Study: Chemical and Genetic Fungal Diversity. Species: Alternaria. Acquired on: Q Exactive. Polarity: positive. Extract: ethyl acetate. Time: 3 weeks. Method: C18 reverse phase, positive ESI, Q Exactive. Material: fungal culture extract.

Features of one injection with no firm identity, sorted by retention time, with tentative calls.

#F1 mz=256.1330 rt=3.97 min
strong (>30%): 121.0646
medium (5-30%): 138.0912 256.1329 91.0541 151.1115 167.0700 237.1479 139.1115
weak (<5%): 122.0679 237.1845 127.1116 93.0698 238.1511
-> [M+H]+ of C16H17NO2; best candidate, uncertain: N-[2-(4-hydroxyphenyl)ethyl]-2-phenylacetamide, O=C(Cc1ccccc1)NCCc1ccc(O)cc1. Estimated probability 0.64.
Ranked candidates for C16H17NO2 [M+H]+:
- N-[2-(4-hydroxyphenyl)ethyl]-2-phenylacetamide, O=C(Cc1ccccc1)NCCc1ccc(O)cc1, p=0.64
- something else, p=0.36
Assigned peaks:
- 256.1329 = C16H18NO2+ (precursor)
- 151.1115 = C10H15O+
- 138.0912 = C8H12NO+
- 121.0646 = C8H9O+
- 91.0541 = C7H7+

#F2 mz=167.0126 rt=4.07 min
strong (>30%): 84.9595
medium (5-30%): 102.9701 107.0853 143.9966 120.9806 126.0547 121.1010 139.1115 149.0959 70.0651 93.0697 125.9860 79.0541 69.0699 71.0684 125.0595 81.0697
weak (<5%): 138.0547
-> Probably not a sample metabolite as such: calcium adduct ion, CaC5H7N2O2+. Estimated probability 0.54.

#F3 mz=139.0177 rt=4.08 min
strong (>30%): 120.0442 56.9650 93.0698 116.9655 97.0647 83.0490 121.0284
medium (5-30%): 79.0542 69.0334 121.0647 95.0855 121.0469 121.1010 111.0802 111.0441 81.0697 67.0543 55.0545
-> Probably not a sample metabolite as such: calcium adduct ion, CaC4H7N2O+. A better scan would help confirm this. Estimated probability 0.77.

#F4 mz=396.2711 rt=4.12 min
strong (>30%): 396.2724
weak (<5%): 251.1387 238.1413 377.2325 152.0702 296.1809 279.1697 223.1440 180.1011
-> Ion formula C20H39NNaO5+; adduct and structure open. This ion alone may not settle the call.

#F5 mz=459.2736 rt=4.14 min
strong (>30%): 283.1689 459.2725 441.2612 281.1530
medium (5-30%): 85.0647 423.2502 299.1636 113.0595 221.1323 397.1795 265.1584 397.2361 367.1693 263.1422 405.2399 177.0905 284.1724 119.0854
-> Ion formula C27H39O6+; adduct and structure open. A better scan would help confirm this. Estimated probability 0.96.
Assigned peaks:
- 459.2725 = C27H39O6+ (precursor)
- 441.2612 = C27H37O5+ (loss of H2O)
- 397.2361 = C25H33O4+ (loss of C2H6O2)
- 299.1636 = C19H23O3+
- 283.1689 = C19H23O2+
- 281.1530 = C19H21O2+
- 265.1584 = C19H21O+
- 221.1323 = C17H17+
- 177.0905 = C11H13O2+
- 119.0854 = C9H11+
- 113.0595 = C6H9O2+
- 85.0647 = C5H9O+

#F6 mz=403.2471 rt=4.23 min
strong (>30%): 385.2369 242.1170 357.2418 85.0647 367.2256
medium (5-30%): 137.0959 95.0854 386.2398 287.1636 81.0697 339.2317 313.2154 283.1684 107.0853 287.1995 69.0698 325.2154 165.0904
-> Likely formula C24H34O5 ([M+H]+, ion C24H35O5+). Estimated probability 0.84.
Assigned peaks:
- 385.2369 = C24H33O4+ (loss of H2O)
- 367.2256 = C24H31O3+ (loss of 2 H2O)
- 357.2418 = C23H33O3+ (loss of CH2O2)
- 339.2317 = C23H31O2+ (loss of CH2O2 + H2O)
- 325.2154 = C22H29O2+ (loss of C2H6O3)
- 313.2154 = C21H29O2+ (loss of C3H6O3)
- 287.1995 = C19H27O2+
- 287.1636 = C18H23O3+
- 283.1684 = C19H23O2+
- 165.0904 = C10H13O2+
- 137.0959 = C9H13O+
- 107.0853 = C8H11+
- 95.0854 = C7H11+
- 85.0647 = C5H9O+
- 81.0697 = C6H9+
- 69.0698 = C5H9+

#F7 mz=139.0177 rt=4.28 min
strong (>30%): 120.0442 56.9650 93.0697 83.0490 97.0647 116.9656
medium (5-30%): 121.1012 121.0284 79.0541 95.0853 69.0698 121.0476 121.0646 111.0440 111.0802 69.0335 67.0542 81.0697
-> Probably not a sample metabolite as such: calcium adduct ion, CaC4H7N2O+. A better scan would help confirm this. Estimated probability 0.77.

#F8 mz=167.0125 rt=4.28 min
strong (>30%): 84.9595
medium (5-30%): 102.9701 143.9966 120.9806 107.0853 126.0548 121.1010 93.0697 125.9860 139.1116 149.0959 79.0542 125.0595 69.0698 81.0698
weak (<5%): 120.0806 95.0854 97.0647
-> Reads as inorganic or metal-containing ion. Estimated probability 0.80.

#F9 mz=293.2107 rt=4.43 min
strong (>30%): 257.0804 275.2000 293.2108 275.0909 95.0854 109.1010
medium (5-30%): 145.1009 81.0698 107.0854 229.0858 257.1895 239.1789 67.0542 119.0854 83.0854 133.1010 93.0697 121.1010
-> Ion formula C18H29O3+; adduct and structure open. Estimated probability 1.00.
Assigned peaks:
- 293.2108 = C18H29O3+ (precursor)
- 275.2000 = C18H27O2+ (loss of H2O)
- 257.1895 = C18H25O+ (loss of 2 H2O)
- 239.1789 = C18H23+ (loss of 3 H2O)
- 145.1009 = C11H13+
- 133.1010 = C10H13+
- 121.1010 = C9H13+
- 119.0854 = C9H11+
- 109.1010 = C8H13+
- 107.0854 = C8H11+
- 95.0854 = C7H11+
- 93.0697 = C7H9+
- 83.0854 = C6H11+
- 81.0698 = C6H9+
- 67.0542 = C5H7+

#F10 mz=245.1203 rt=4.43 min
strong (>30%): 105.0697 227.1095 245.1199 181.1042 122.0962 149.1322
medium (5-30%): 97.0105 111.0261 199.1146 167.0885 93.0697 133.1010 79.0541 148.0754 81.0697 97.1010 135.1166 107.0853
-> Ion formula probably C12H21O3S+. Estimated probability 0.78.
Assigned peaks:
- 245.1199 = C12H21O3S+ (precursor)
- 227.1095 = C12H19O2S+ (loss of H2O)
- 199.1146 = C11H19OS+ (loss of CH2O2)
- 181.1042 = C11H17S+ (loss of CH2O2 + H2O)
- 167.0885 = C10H15S+ (loss of C2H6O3)
- 149.1322 = C11H17+ (loss of CH4O3S)
- 135.1166 = C10H15+
- 133.1010 = C10H13+
- 111.0261 = C6H7S+
- 107.0853 = C8H11+
- 105.0697 = C8H9+
- 97.1010 = C7H13+
- 97.0105 = C5H5S+
- 93.0697 = C7H9+
- 81.0697 = C6H9+
- 79.0541 = C6H7+

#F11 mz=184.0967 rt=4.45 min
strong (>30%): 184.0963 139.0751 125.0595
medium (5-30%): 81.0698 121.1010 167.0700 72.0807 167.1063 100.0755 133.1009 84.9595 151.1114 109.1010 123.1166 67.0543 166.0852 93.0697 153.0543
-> Likely formula C9H13NO3 ([M+H]+, ion C9H14NO3+). Estimated probability 0.89.
Ranked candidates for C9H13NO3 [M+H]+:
- 3-Aipta, CC(=O)C1=C(O)C(C(C)C)NC1=O, p=0.19
- something else, p=0.81
Assigned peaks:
- 184.0963 = C9H14NO3+ (precursor)
- 167.0700 = C9H11O3+ (loss of NH3)
- 166.0852 = C9H12NO2+ (loss of H2O)
- 153.0543 = C8H9O3+ (loss of CH5N)
- 139.0751 = C8H11O2+ (loss of CH3NO)
- 125.0595 = C7H9O2+ (loss of C2H5NO)
- 109.1010 = C8H13+ (loss of CHNO3)
- 100.0755 = C5H10NO+ (loss of C4H4O2)
- 93.0697 = C7H9+ (loss of C2H5NO3)
- 81.0698 = C6H9+
- 72.0807 = C4H10N+
- 67.0543 = C5H7+

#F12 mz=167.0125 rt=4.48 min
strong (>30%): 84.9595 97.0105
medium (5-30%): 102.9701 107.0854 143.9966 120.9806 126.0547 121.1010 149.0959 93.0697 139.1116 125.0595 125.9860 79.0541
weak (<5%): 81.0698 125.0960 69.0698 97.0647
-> Reads as inorganic or metal-containing ion. A better scan would help confirm this. Estimated probability 0.78.

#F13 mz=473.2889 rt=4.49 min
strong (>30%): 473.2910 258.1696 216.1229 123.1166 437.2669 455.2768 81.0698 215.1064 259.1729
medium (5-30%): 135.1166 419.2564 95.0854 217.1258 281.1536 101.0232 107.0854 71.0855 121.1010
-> Losses from the precursor: 2 H2O to 437.2669, 3 H2O to 419.2564. Fragments with one fitting formula: 135.1166 C10H15+, 123.1166 C9H15+, 121.1010 C9H13+, 107.0854 C8H11+, 101.0232 C4H5O3+, 95.0854 C7H11+, 81.0698 C6H9+, 71.0855 C5H11+.

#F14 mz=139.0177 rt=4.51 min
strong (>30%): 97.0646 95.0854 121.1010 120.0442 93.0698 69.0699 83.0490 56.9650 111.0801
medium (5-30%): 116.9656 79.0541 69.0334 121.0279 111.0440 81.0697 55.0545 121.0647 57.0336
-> Probably not a sample metabolite as such: calcium adduct ion, CaC4H7N2O+. A better scan would help confirm this. Estimated probability 0.77.

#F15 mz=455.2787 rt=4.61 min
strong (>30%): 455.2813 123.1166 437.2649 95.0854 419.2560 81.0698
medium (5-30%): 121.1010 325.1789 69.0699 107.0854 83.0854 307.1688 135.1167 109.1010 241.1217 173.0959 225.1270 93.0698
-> Fragments with one fitting formula: 135.1167 C10H15+, 123.1166 C9H15+, 121.1010 C9H13+, 109.1010 C8H13+, 107.0854 C8H11+, 95.0854 C7H11+, 93.0698 C7H9+, 83.0854 C6H11+, 81.0698 C6H9+, 69.0699 C5H9+.

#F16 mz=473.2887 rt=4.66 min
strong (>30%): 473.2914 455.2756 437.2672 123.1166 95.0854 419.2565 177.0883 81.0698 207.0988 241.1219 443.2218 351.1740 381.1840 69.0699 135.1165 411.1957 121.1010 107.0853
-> Ion formula probably C28H41O6+. Estimated probability 0.87.
Assigned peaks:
- 473.2914 = C28H41O6+ (precursor)
- 437.2672 = C28H37O4+ (loss of 2 H2O)
- 419.2565 = C28H35O3+ (loss of 3 H2O)
- 241.1219 = C16H17O2+
- 135.1165 = C10H15+
- 123.1166 = C9H15+
- 121.1010 = C9H13+
- 107.0853 = C8H11+
- 95.0854 = C7H11+
- 81.0698 = C6H9+
- 69.0699 = C5H9+

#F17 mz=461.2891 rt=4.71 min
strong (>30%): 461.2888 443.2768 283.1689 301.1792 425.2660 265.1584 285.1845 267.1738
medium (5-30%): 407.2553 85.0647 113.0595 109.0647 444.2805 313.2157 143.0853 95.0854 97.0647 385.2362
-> Likely formula C27H40O6 ([M+H]+, ion C27H41O6+). Estimated probability 0.72.
Assigned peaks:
- 461.2888 = C27H41O6+ (precursor)
- 385.2362 = C24H33O4+ (loss of C3H8O2)
- 313.2157 = C21H29O2+
- 301.1792 = C19H25O3+
- 285.1845 = C19H25O2+
- 283.1689 = C19H23O2+
- 267.1738 = C19H23O+
- 143.0853 = C11H11+
- 113.0595 = C6H9O2+
- 109.0647 = C7H9O+
- 97.0647 = C6H9O+
- 95.0854 = C7H11+
- 85.0647 = C5H9O+

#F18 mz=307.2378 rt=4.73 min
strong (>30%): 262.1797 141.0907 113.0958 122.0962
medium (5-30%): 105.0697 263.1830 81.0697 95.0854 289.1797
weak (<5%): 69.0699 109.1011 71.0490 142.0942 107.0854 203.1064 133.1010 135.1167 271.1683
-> Ion formula probably C18H31N2O2+. Estimated probability 0.63.
Assigned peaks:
- 262.1797 = C16H24NO2+ (loss of C2H7N)
- 141.0907 = C8H13O2+
- 122.0962 = C8H12N+
- 113.0958 = C7H13O+
- 109.1011 = C8H13+
- 105.0697 = C8H9+
- 95.0854 = C7H11+
- 81.0697 = C6H9+
- 71.0490 = C4H7O+
- 69.0699 = C5H9+

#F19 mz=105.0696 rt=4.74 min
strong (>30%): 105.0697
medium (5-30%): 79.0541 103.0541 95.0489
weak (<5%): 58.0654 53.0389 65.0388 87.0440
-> Ion formula C8H9+; adduct and structure open. May be an in-source fragment.

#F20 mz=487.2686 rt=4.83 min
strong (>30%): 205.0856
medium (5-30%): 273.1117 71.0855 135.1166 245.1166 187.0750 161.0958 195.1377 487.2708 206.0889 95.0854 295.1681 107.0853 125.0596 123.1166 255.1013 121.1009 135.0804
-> Ion formula probably C28H39O7+. A better scan would help confirm this. Estimated probability 0.88.
Assigned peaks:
- 487.2708 = C28H39O7+ (precursor)
- 295.1681 = C20H23O2+
- 273.1117 = C16H17O4+
- 255.1013 = C16H15O3+
- 245.1166 = C15H17O3+
- 205.0856 = C12H13O3+
- 195.1377 = C12H19O2+
- 187.0750 = C12H11O2+
- 161.0958 = C11H13O+
- 135.1166 = C10H15+
- 135.0804 = C9H11O+
- 125.0596 = C7H9O2+
- 123.1166 = C9H15+
- 121.1009 = C9H13+
- 107.0853 = C8H11+
- 95.0854 = C7H11+
- 71.0855 = C5H11+

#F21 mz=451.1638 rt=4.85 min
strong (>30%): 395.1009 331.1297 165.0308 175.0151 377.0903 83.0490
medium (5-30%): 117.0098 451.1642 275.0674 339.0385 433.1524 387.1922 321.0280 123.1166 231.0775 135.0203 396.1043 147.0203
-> Ion formula probably C19H33O8P2+. Estimated probability 0.61.
Assigned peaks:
- 451.1642 = C19H33O8P2+ (precursor)
- 433.1524 = C19H31O7P2+ (loss of H2O)
- 395.1009 = C15H25O8P2+ (loss of C4H8)
- 377.0903 = C15H23O7P2+ (loss of C4H10O)
- 339.0385 = C11H17O8P2+
- 321.0280 = C11H15O7P2+
- 231.0775 = C10H16O4P+
- 175.0151 = C6H8O4P+
- 165.0308 = C5H10O4P+
- 147.0203 = C5H8O3P+
- 135.0203 = C4H8O3P+
- 123.1166 = C9H15+
- 83.0490 = C5H7O+

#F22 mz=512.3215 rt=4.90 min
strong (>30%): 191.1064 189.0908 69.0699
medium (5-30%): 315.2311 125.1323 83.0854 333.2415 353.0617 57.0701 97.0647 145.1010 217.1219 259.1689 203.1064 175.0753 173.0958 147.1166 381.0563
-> Likely formula C27H42O8 ([M+NH4]+, ion C27H46NO8+). Estimated probability 0.73.
Assigned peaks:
- 333.2415 = C21H33O3+
- 315.2311 = C21H31O2+
- 259.1689 = C17H23O2+
- 217.1219 = C14H17O2+
- 203.1064 = C13H15O2+
- 191.1064 = C12H15O2+
- 189.0908 = C12H13O2+
- 175.0753 = C11H11O2+
- 173.0958 = C12H13O+
- 147.1166 = C11H15+
- 145.1010 = C11H13+
- 125.1323 = C9H17+
- 97.0647 = C6H9O+
- 83.0854 = C6H11+
- 69.0699 = C5H9+
- 57.0701 = C4H9+

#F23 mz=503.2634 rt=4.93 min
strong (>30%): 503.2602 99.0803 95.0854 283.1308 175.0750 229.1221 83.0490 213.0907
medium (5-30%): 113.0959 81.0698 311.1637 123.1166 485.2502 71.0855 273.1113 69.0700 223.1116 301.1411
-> Ion formula probably C28H39O8+. Estimated probability 0.61.
Assigned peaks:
- 503.2602 = C28H39O8+ (precursor)
- 311.1637 = C20H23O3+
- 273.1113 = C16H17O4+
- 229.1221 = C15H17O2+
- 223.1116 = C16H15O+
- 213.0907 = C14H13O2+
- 175.0750 = C11H11O2+
- 123.1166 = C9H15+
- 113.0959 = C7H13O+
- 99.0803 = C6H11O+
- 95.0854 = C7H11+
- 83.0490 = C5H7O+
- 81.0698 = C6H9+
- 71.0855 = C5H11+
- 69.0700 = C5H9+

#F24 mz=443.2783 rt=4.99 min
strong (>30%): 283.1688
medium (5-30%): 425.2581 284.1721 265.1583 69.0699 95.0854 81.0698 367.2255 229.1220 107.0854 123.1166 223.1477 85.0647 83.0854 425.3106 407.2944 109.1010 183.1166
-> Likely formula C27H38O5 ([M+H]+, ion C27H39O5+). A better scan would help confirm this. Estimated probability 0.76.
Assigned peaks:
- 367.2255 = C24H31O3+ (loss of C3H8O2)
- 283.1688 = C19H23O2+
- 265.1583 = C19H21O+
- 229.1220 = C15H17O2+
- 223.1477 = C17H19+
- 183.1166 = C14H15+
- 123.1166 = C9H15+
- 109.1010 = C8H13+
- 107.0854 = C8H11+
- 95.0854 = C7H11+
- 85.0647 = C5H9O+
- 83.0854 = C6H11+
- 81.0698 = C6H9+
- 69.0699 = C5H9+

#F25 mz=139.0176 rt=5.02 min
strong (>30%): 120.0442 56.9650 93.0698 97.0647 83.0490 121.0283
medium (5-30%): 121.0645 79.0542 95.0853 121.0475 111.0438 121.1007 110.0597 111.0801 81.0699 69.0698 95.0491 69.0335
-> Probably not a sample metabolite as such: calcium adduct ion, CaC4H7N2O+. A better scan would help confirm this. Estimated probability 0.77.
